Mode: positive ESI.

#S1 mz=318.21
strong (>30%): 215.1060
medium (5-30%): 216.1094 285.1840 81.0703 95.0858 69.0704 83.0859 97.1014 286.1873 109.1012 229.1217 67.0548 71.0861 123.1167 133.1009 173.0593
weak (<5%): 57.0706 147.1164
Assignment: Low-mass fragments fit 123.1167 C9H15+, 109.1012 C8H13+, 97.1014 C7H13+, 95.0858 C7H11+. RT = 2998 s

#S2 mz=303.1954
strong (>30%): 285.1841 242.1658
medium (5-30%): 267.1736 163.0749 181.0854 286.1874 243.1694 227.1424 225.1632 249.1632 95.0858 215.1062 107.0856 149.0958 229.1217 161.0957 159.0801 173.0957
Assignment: Low-mass fragments fit 149.0958 C10H13O+, 107.0856 C8H11+, 95.0858 C7H11+. RT = 2999 s

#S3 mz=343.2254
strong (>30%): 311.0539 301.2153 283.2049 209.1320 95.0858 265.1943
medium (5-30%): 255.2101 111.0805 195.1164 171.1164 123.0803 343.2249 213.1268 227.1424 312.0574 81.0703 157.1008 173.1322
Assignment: Low-mass fragments fit 173.1322 C13H17+, 171.1164 C13H15+, 157.1008 C12H13+, 123.0803 C8H11O+, 111.0805 C7H11O+, 95.0858 C7H11+. RT = 2995 s

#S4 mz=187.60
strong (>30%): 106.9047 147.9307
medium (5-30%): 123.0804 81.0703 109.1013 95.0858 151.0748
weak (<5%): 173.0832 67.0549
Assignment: No annotation. RT = 3005 s

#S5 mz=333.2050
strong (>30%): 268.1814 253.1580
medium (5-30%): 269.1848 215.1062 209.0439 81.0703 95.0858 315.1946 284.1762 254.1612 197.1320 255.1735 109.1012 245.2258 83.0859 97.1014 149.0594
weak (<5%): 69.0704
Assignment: Low-mass fragments fit 109.1012 C8H13+, 97.1014 C7H13+, 95.0858 C7H11+. RT = 3006 s

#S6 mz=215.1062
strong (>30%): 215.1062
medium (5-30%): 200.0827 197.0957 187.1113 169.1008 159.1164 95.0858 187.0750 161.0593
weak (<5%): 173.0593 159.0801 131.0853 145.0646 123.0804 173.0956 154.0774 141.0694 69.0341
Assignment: Low-mass fragments fit 173.0956 C12H13O+, 169.1008 C13H13+, 159.1164 C12H15+, 141.0694 C11H9+, 131.0853 C10H11+, 123.0804 C8H11O+, 95.0858 C7H11+. RT = 2996 s

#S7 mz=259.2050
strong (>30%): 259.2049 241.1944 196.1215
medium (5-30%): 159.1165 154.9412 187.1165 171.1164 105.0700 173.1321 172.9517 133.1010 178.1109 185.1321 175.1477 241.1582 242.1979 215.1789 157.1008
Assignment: Low-mass fragments fit 173.1321 C13H17+, 171.1164 C13H15+, 159.1165 C12H15+, 157.1008 C12H13+, 133.1010 C10H13+, 105.0700 C8H9+. RT = 2997 s

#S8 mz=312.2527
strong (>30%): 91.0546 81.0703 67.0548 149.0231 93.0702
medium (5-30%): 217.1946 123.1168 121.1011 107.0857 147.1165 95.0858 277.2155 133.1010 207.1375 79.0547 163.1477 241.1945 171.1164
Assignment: Low-mass fragments fit 163.1477 C12H19+, 123.1168 C9H15+, 107.0857 C8H11+, 95.0858 C7H11+, 93.0702 C7H9+, 91.0546 C7H7+. RT = 2995 s

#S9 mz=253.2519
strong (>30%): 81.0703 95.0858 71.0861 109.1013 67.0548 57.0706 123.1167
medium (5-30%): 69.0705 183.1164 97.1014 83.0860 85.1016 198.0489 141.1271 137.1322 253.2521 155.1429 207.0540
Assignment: Low-mass fragments fit 155.1429 C10H19O+, 141.1271 C9H17O+, 137.1322 C10H17+, 123.1167 C9H15+, 109.1013 C8H13+, 97.1014 C7H13+, 95.0858 C7H11+. RT = 2994 s

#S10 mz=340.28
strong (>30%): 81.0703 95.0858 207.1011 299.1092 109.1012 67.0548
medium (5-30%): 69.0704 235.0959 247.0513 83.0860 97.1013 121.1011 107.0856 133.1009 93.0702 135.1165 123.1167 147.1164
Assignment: Low-mass fragments fit 135.1165 C10H15+, 133.1009 C10H13+, 123.1167 C9H15+, 109.1012 C8H13+, 107.0856 C8H11+, 97.1013 C7H13+, 95.0858 C7H11+, 93.0702 C7H9+. RT = 2997 s

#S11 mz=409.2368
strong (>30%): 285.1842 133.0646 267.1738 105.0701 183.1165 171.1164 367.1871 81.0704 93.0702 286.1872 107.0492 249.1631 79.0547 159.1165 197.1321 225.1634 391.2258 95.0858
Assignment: Low-mass fragments fit 171.1164 C13H15+, 159.1165 C12H15+, 107.0492 C7H7O+, 105.0701 C8H9+, 95.0858 C7H11+, 93.0702 C7H9+. RT = 2994 s

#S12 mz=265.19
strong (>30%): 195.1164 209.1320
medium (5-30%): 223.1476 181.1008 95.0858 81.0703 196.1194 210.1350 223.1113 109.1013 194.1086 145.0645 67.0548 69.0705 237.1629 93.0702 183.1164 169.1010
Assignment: Low-mass fragments fit 109.1013 C8H13+, 95.0858 C7H11+, 93.0702 C7H9+. RT = 2994 s

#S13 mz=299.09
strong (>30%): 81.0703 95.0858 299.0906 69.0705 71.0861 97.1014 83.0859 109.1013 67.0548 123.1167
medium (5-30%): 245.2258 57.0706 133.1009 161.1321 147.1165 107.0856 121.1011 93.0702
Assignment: Low-mass fragments fit 147.1165 C11H15+, 133.1009 C10H13+, 109.1013 C8H13+, 107.0856 C8H11+, 97.1014 C7H13+, 95.0858 C7H11+, 93.0702 C7H9+. RT = 2998 s

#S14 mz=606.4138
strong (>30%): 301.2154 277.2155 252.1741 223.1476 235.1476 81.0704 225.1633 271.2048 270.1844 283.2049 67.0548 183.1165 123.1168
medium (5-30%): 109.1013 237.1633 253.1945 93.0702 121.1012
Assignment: Low-mass fragments fit 123.1168 C9H15+, 109.1013 C8H13+, 93.0702 C7H9+. RT = 2997 s

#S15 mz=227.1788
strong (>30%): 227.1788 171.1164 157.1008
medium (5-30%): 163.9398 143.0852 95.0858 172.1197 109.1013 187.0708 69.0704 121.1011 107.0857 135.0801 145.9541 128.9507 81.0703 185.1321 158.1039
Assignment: Low-mass fragments fit 171.1164 C13H15+, 157.1008 C12H13+, 143.0852 C11H11+, 109.1013 C8H13+, 107.0857 C8H11+, 95.0858 C7H11+. RT = 2994 s

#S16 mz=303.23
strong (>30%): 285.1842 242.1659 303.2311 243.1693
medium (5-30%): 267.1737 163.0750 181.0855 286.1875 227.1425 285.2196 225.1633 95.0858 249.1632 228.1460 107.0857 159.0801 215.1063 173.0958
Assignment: Low-mass fragments fit 107.0857 C8H11+, 95.0858 C7H11+. RT = 3003 s

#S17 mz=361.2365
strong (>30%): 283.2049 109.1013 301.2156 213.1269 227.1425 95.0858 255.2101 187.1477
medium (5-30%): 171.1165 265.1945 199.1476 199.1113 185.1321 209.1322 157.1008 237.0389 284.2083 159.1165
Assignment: Low-mass fragments fit 171.1165 C13H15+, 159.1165 C12H15+, 157.1008 C12H13+, 109.1013 C8H13+, 95.0858 C7H11+. RT = 3006 s

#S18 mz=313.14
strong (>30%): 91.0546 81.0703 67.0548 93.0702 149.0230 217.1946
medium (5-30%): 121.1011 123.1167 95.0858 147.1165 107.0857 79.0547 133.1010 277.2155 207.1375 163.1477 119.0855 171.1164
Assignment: Low-mass fragments fit 171.1164 C13H15+, 163.1477 C12H19+, 147.1165 C11H15+, 133.1010 C10H13+, 123.1167 C9H15+, 119.0855 C9H11+, 107.0857 C8H11+, 95.0858 C7H11+, 93.0702 C7H9+, 91.0546 C7H7+. RT = 3005 s

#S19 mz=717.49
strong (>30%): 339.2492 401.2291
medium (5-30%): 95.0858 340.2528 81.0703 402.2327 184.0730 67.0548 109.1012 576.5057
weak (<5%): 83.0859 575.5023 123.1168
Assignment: Low-mass fragments fit 109.1012 C8H13+, 95.0858 C7H11+. RT = 2993 s

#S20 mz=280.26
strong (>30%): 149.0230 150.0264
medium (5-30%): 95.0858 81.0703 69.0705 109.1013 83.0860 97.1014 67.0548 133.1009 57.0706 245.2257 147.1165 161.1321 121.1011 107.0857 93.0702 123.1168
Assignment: No annotation. RT = 3005 s

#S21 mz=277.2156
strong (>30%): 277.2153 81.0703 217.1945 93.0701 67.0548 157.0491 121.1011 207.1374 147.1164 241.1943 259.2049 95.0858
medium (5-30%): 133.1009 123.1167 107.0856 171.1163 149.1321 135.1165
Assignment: Low-mass fragments fit 149.1321 C11H17+, 147.1164 C11H15+, 135.1165 C10H15+, 133.1009 C10H13+, 123.1167 C9H15+, 107.0856 C8H11+, 95.0858 C7H11+, 93.0701 C7H9+. RT = 3004 s

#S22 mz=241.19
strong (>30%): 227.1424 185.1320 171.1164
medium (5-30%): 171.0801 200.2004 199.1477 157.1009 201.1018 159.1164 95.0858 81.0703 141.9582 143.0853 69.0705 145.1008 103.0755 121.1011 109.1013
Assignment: Low-mass fragments fit 109.1013 C8H13+, 103.0755 C5H11O2+, 95.0858 C7H11+. RT = 3001 s

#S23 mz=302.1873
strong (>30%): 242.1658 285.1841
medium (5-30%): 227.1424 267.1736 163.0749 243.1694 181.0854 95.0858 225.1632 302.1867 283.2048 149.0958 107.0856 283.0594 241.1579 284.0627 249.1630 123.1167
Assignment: Low-mass fragments fit 149.0958 C10H13O+, 123.1167 C9H15+, 107.0856 C8H11+, 95.0858 C7H11+. RT = 3000 s

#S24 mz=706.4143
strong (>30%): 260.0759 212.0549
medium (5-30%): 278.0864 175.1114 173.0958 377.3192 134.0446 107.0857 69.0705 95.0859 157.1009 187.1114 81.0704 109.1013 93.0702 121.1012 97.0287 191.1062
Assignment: Low-mass fragments fit 157.1009 C12H13+, 109.1013 C8H13+, 107.0857 C8H11+, 97.0287 C5H5O2+, 95.0859 C7H11+. RT = 3003 s

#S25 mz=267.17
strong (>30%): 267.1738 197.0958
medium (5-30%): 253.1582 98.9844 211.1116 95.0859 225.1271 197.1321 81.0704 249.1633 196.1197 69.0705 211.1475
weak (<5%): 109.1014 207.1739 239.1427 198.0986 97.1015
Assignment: Low-mass fragments fit 109.1014 C8H13+, 97.1015 C7H13+. RT = 3002 s

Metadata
Species: Aspergillus wentii
Instrument: Q Exactive
Dataset: FAC-MS A terreus
Tags: FAC-MS
MassIVE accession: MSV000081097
